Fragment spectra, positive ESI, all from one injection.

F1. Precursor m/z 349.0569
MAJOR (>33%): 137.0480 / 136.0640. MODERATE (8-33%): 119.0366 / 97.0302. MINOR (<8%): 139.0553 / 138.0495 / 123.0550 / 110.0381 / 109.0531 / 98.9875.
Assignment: Tentatively Inosine-5'-monophosphate, O=c1nc[nH]c2c1ncn2C1OC(COP(=O)(O)O)C(O)C1O (C10H13N4O8P, [M+H]+). Class: Purine nucleotides. Confidence 0.67. Elutes at 0.5 min.
Ranked candidates for C10H13N4O8P [M+H]+: Inosine-5'-monophosphate, O=c1nc[nH]c2c1ncn2C1OC(COP(=O)(O)O)C(O)C1O (67%); none of these (33%)

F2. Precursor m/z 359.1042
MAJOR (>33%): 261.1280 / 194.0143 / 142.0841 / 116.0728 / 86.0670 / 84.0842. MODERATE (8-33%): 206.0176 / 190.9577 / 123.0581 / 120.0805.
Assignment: Likely formula C11H23N2O7PS ([M+H]+, ion C11H24N2O7PS+). Confidence 0.89. Elutes at 1.0 min.
Ranked candidates for C11H23N2O7PS [M+H]+: Phosphopantetheine, CC(C)(COP(=O)(O)O)C(O)C(=O)NCCC(=O)NCCS (47%); CC(C)(CO)C(OP(=O)(O)O)C(=O)NCCC(=O)NCCS (4%); none of these (49%)
Peak assignments: 261.1280 C11H21N2O3S+ (H3PO4 lost); 190.9577 C5H4O4PS+ (C6H20N2O3 lost); 120.0805 C8H10N+

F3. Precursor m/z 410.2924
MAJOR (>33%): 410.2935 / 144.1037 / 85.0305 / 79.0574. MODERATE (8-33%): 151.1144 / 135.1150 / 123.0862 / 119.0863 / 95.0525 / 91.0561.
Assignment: Tentative composition C23H40NO5+. Much of the strong signal is not assigned to this ion. Elutes at 2.9 min.

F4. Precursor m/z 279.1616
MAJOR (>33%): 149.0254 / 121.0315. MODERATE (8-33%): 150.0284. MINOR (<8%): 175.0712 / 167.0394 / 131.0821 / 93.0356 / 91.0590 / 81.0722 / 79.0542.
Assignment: Likely formula C16H22O4 ([M+H]+, ion C16H23O4+). Much of the strong signal is not assigned to this ion. Elutes at 3.8 min.

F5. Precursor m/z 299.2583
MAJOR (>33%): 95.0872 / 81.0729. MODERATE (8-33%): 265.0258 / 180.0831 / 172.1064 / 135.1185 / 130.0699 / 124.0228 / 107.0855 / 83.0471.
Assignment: Tentative composition C18H35O3+. Much of the strong signal is not assigned to this ion. Elutes at 3.9 min.

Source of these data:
Species: Mus musculus
MS platform: maXis
Material: heart tissue
Health: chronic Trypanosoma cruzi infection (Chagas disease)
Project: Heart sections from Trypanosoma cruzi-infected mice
